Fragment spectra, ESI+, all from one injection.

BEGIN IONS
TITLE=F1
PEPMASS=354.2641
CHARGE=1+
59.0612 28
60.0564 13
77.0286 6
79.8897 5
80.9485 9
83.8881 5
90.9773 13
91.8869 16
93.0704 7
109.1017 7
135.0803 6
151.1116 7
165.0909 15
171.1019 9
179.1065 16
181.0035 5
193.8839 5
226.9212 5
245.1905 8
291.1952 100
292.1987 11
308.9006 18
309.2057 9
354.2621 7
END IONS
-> C20H36NO4+; most likely C20H32O4 as [M+NH4]+. No structure assigned. It comes off at 5.3 min.

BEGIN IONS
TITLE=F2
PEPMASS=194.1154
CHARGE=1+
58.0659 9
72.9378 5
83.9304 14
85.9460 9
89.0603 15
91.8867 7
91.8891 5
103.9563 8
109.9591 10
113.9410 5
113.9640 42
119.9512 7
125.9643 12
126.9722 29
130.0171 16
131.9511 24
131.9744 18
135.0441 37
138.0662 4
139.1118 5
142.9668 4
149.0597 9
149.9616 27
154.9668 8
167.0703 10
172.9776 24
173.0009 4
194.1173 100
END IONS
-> Likely inorganic or metal-containing ion. A better scan would help confirm this. It comes off at 5.4 min.

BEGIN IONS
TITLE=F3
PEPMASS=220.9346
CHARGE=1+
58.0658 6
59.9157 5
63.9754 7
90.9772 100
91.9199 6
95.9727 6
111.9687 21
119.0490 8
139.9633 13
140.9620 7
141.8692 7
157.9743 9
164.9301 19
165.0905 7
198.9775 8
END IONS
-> Likely inorganic or metal-containing ion. It comes off at 5.4 min.

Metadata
Organism: Homo sapiens
MS platform: Q Exactive
Study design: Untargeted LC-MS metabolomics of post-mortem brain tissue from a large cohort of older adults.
Material: brain tissue
Project: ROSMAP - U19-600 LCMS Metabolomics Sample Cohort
